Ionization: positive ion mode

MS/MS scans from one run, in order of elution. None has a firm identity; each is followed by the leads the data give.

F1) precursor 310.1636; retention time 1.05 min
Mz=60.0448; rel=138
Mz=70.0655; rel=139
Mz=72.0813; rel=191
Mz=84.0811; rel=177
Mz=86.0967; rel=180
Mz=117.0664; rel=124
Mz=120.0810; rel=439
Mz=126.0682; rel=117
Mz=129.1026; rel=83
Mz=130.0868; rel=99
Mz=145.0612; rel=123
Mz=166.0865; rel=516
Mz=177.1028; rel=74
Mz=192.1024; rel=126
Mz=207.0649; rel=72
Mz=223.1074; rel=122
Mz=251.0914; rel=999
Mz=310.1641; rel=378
Neutral losses: C3H9N to 251.0914. Small ions: 166.0865 C9H12NO2+, 145.0612 C5H9N2O3+, 130.0868 C6H12NO2+, 129.1026 C6H13N2O+, 120.0810 C8H10N+, 117.0664 C4H9N2O2+, 86.0967 C5H12N+, 84.0811 C5H10N+, 72.0813 C4H10N+, 70.0655 C4H8N+, 60.0448 C2H6NO+.

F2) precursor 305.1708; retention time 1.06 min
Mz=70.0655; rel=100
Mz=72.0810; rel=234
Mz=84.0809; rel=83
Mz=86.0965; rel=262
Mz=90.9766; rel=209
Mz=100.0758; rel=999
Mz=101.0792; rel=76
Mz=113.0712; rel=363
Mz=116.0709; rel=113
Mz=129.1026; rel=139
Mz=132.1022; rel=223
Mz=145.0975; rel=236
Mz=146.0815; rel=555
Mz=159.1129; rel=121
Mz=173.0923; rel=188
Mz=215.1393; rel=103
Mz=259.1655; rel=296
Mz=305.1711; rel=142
Likely formula C13H24N2O6 ([M+H]+, ion C13H25N2O6+). Class: Carboxylic acids and derivatives. Estimated probability 0.75.
Peak formulas, by exact mass: 305.1711: C13H25N2O6+ (precursor); 259.1655: C12H23N2O4+; 215.1393: C10H19N2O3+; 173.0923: C7H13N2O3+; 159.1129: C7H15N2O2+; 146.0815: C6H12NO3+; 145.0975: C6H13N2O2+; 132.1022: C6H14NO2+; 129.1026: C6H13N2O+; 116.0709: C5H10NO2+; 113.0712: C5H9N2O+; 100.0758: C5H10NO+; 86.0965: C5H12N+; 84.0809: C5H10N+; 72.0810: C4H10N+; 70.0655: C4H8N+

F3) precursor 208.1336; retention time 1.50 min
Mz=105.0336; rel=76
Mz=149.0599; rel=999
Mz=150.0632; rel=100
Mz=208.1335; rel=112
[M]+ of C12H18NO2, probably Benzoylcholine, C[N+](C)(C)CCOC(=O)c1ccccc1. Class: Benzene and substituted derivatives. Estimated probability 0.82.
Peak formulas, by exact mass: 208.1335: C12H18NO2+ (precursor); 149.0599: C9H9O2+ (*CCOC(=O)c1ccccc1); 105.0336: C7H5O+ benzoyl
Structure candidates for C12H18NO2 [M]+, most likely first: Benzoylcholine, C[N+](C)(C)CCOC(=O)c1ccccc1, p=82%; not listed, p=18%
